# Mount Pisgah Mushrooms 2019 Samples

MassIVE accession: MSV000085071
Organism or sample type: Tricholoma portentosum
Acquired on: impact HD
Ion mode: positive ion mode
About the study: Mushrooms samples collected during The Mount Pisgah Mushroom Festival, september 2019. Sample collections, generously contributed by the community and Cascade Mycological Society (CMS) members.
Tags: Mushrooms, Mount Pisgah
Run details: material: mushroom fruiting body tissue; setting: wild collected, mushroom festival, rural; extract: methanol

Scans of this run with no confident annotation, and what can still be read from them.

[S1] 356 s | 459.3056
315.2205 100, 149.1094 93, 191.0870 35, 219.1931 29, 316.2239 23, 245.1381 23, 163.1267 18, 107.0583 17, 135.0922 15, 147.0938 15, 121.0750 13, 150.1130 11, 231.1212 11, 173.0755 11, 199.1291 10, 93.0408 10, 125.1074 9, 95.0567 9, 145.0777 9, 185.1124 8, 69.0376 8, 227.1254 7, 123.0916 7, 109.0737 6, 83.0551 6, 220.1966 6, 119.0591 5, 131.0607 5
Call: Low-mass fragments fit 131.0607 C8H7N2+, 125.1074 C7H13N2+, 123.0916 C7H11N2+.

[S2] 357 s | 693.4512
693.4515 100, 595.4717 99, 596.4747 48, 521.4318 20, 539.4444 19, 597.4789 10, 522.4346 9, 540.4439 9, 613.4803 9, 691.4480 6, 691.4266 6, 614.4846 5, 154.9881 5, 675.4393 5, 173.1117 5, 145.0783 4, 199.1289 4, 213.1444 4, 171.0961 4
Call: Ion C39H66O8P+, likely [M+H]+ of C39H65O8P; structure open. This scan alone may not settle the call. (p = 0.71).
Fragment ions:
  m/z 675.4393 C39H64O7P+ loss of H2O
  m/z 613.4803 C39H65O5+ loss of HPO3
  m/z 595.4717 C39H63O4+ loss of H3PO4

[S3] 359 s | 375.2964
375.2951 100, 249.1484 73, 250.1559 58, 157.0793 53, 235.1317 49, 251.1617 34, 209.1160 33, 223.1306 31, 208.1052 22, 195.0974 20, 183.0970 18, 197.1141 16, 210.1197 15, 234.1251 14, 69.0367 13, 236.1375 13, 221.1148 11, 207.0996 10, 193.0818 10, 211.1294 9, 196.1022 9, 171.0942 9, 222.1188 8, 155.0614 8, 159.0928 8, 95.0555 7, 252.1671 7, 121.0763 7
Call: Low-mass fragments fit 121.0763 C7H9N2+.

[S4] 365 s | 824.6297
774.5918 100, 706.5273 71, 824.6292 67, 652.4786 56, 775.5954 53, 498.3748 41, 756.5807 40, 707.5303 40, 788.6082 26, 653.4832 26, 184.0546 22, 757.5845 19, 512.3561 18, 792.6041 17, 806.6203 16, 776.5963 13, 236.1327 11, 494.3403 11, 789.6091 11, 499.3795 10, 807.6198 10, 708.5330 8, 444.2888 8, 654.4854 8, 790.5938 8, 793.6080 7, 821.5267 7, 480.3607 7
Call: Precursor loses H2O to 806.6203, CH4O to 792.6041, 2 H2O to 788.6082.

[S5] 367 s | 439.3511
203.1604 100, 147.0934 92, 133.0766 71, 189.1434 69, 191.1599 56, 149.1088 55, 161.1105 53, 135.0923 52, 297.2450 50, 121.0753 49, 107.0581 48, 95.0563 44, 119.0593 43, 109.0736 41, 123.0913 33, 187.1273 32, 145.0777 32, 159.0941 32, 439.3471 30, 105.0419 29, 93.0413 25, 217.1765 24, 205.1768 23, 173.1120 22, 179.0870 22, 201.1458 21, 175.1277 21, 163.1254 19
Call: Low-mass fragments fit 123.0913 C7H11N2+, 121.0753 C7H9N2+.

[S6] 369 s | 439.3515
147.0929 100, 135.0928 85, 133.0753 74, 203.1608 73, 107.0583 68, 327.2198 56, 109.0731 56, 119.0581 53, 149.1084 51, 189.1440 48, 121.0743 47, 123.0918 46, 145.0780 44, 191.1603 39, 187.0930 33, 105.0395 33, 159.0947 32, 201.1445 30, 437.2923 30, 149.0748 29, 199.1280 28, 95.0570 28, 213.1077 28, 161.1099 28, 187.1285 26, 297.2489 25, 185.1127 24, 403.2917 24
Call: Low-mass fragments fit 133.0753 C8H9N2+, 123.0918 C7H11N2+.

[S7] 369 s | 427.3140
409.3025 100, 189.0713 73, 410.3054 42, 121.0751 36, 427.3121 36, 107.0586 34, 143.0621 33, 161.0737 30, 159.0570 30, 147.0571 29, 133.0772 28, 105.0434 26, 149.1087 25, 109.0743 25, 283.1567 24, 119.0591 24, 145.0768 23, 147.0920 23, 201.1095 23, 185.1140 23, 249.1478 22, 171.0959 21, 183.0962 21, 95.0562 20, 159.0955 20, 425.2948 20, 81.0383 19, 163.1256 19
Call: Precursor loses H2O to 409.3025. Low-mass fragments fit 147.0920 C9H11N2+.

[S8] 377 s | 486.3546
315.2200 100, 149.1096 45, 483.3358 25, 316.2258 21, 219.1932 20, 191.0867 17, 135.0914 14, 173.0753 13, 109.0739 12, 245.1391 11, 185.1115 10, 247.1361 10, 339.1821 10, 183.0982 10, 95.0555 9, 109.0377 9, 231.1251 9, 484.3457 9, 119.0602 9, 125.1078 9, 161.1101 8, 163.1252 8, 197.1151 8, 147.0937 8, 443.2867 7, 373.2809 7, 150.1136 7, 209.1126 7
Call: Low-mass fragments fit 135.0914 C8H11N2+, 125.1078 C7H13N2+, 119.0602 C7H7N2+.

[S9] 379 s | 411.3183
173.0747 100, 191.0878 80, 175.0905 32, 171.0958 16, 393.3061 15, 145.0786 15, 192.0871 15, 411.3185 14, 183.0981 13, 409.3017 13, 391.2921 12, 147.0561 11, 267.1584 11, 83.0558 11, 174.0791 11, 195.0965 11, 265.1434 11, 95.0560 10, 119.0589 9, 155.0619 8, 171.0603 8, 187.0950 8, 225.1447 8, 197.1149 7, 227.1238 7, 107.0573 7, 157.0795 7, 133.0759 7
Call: Precursor loses H2O to 393.3061. Low-mass fragments fit 133.0759 C8H9N2+.

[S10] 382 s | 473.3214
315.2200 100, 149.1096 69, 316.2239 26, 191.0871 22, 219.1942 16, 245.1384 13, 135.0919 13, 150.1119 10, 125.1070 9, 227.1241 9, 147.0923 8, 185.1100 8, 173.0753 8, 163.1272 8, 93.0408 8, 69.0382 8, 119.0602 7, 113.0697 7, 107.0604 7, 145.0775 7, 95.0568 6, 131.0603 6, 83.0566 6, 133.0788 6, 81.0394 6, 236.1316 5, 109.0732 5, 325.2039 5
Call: Low-mass fragments fit 135.0919 C8H11N2+, 131.0603 C8H7N2+, 125.1070 C7H13N2+, 119.0602 C7H7N2+, 107.0604 C6H7N2+.

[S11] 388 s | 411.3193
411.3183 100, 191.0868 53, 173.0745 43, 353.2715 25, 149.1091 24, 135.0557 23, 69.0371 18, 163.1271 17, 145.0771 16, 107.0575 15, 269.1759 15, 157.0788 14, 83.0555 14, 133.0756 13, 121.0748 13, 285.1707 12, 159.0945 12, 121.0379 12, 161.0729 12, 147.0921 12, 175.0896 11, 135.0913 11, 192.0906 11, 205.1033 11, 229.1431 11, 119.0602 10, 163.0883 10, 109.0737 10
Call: Low-mass fragments fit 147.0921 C9H11N2+, 135.0913 C8H11N2+, 133.0756 C8H9N2+, 119.0602 C7H7N2+.

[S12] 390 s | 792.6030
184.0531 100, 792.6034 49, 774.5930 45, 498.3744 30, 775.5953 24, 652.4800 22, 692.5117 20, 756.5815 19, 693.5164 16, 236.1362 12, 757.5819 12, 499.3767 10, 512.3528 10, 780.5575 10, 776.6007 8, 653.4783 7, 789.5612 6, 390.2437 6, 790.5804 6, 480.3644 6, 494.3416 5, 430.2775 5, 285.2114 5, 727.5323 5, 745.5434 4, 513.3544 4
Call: Precursor loses H2O to 774.5930, 2 H2O to 756.5815.

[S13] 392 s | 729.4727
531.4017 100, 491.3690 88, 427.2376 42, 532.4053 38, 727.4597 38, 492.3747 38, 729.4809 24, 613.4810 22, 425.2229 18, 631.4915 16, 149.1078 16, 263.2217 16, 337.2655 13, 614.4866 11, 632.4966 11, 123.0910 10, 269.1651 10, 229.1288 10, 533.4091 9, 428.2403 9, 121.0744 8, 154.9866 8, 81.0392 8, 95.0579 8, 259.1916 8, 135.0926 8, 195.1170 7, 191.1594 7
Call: Precursor loses H3PO4 to 631.4915. Low-mass fragments fit 123.0910 C7H11N2+.

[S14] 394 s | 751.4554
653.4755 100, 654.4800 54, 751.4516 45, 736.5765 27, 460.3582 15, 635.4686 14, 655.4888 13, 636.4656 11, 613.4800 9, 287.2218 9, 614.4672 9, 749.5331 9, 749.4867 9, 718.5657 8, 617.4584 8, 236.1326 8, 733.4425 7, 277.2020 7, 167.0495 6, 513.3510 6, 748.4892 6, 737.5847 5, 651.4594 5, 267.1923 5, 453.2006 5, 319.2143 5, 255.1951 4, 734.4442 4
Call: Best ion formula, uncertain: C39H69NaO10P+. This ion alone may not settle the call. (p = 0.76).
Fragment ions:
  m/z 751.4516 C39H69NaO10P+ (precursor)
  m/z 733.4425 C39H67NaO9P+ loss of H2O
  m/z 655.4888 C39H68NaO6+ loss of HO4P
  m/z 654.4800 C39H67NaO6+•
  m/z 653.4755 C39H66NaO6+ loss of H3PO4
  m/z 613.4800 C37H66NaO5+
  m/z 453.2006 C21H35NaO7P+
  m/z 287.2218 C16H31O4+
  m/z 277.2020 C14H29O5+
  m/z 267.1923 C14H28NaO3+
  m/z 255.1951 C15H27O3+
  m/z 167.0495 C12H7O+

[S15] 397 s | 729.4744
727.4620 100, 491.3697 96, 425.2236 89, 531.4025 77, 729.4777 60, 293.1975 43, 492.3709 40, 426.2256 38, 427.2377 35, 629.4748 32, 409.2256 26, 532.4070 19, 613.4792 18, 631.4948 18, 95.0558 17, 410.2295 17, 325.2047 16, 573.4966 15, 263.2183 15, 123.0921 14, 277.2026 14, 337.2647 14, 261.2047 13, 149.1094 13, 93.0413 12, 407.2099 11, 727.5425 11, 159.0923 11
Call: Precursor loses H3PO4 to 631.4948. Low-mass fragments fit 123.0921 C7H11N2+.

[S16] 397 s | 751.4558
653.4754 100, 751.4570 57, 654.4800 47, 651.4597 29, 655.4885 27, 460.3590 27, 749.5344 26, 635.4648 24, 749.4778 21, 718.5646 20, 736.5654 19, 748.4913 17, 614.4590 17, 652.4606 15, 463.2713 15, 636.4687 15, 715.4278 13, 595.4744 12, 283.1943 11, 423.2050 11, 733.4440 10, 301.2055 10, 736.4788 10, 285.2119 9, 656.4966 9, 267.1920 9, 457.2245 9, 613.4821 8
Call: Best ion formula, uncertain: C39H69NaO10P+.

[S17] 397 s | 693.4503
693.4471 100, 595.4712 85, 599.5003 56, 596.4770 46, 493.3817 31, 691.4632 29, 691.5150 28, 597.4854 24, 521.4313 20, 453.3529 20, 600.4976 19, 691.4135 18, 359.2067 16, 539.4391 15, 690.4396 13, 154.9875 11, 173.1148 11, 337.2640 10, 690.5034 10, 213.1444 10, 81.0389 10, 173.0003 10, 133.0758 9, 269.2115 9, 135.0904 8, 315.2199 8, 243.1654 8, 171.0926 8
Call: A weak lead: PA 36:6, C39H65O8P, [M+H]+.

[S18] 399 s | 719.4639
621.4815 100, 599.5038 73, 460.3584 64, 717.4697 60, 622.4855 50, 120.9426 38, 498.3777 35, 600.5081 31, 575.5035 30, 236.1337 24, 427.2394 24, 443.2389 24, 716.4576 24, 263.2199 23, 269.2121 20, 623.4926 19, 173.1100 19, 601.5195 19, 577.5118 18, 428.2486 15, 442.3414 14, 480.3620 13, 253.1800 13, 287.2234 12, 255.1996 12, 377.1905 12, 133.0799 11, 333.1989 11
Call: Best ion formula, uncertain: C39H69NaO8P+. This scan alone may not settle the call.

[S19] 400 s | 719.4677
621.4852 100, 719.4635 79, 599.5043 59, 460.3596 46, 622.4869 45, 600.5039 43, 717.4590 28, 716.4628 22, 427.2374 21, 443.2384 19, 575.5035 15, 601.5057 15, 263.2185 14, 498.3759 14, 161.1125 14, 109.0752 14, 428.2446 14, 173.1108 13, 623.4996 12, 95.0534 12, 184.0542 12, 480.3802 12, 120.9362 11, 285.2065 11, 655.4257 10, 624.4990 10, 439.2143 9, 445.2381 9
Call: A weak lead: PA 36:4, C39H69O8P, [M+Na]+.
